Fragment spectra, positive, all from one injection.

Scan(spectrumId="S1", precMz=466.3207, peaks=[(133.100, 8.9, "C10H13+"), (161.137, 8.6), (201.159, 8.9), (213.162, 14.8, "C16H21+"), (227.140, 14.6), (239.289, 9.2), (291.123, 67.9), (291.212, 11.1), (295.241, 9.4), (307.048, 9.2), (320.255, 10.8), (332.084, 10.0), (337.251, 45.8, "C24H33O+"), (338.262, 26.7), (383.076, 10.5), (412.289, 100.0, "C26H38NO3+ (3 H2O lost)"), (413.293, 19.9), (415.735, 8.9), (427.056, 11.6), (430.299, 31.8, "C26H40NO4+ (2 H2O lost)"), (431.287, 16.2), (431.319, 8.9)])
Interpretation: [M+H]+ of C26H43NO6; a weak lead is glycocholic acid, CC(CCC(=O)NCC(=O)O)C1CCC2C3C(O)CC4CC(O)CCC4(C)C3CC(O)C12C or something close to it. Class: Steroids and steroid derivatives. Observed at 205 s.
Possible structures for C26H43NO6 [M+H]+ (probability): glycocholic acid, CC(CCC(=O)NCC(=O)O)C1CCC2C3C(O)CC4CC(O)CCC4(C)C3CC(O)C12C, p=0.07; CC(CCC(=O)NCC(=O)O)C1CCC2C3CC(O)C4C(O)CCCC4(C)C3CC(O)C12C, p=0.04; glycohyocholic acid, CC(CCC(=O)NCC(=O)O)C1CCC2C3C(O)C(O)C4CC(O)CCC4(C)C3CCC12C, p=0.04; something else, p=0.85

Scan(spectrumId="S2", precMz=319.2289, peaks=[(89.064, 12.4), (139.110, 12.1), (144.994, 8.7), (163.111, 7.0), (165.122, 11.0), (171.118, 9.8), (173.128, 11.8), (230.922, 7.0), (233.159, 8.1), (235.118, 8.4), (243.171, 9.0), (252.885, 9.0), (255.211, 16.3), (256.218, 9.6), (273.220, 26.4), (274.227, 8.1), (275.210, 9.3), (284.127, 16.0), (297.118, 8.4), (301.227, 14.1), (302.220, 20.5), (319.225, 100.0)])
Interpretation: Best ion formula, uncertain: C20H31O3+. Observed at 215 s.

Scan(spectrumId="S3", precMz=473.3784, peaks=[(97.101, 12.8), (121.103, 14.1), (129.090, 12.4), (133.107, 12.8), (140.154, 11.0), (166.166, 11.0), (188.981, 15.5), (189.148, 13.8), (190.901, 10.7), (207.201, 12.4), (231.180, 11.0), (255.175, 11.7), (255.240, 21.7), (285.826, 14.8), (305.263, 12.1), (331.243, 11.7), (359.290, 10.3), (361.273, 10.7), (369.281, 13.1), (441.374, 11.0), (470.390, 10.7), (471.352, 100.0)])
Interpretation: Small ions: 121.103 C9H13+, 97.101 C7H13+. Observed at 336 s.

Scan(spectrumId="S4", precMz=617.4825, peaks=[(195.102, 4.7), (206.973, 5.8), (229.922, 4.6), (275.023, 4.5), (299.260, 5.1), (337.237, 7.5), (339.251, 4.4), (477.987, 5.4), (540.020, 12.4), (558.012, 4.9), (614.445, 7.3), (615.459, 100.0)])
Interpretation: Best ion formula, uncertain: C36H66NaO6+. A better scan would help confirm this. Observed at 339 s.

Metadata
Source: Homo sapiens
MS platform: maXis
Preparation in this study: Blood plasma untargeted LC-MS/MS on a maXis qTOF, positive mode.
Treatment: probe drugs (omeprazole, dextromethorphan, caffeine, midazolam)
Material: blood plasma
Time: 005 min after dosing
Clinical group: before antibiotics
Method: LC-MS/MS positive mode maXis
Project: INN - Drug Metabolism Blood
Accession: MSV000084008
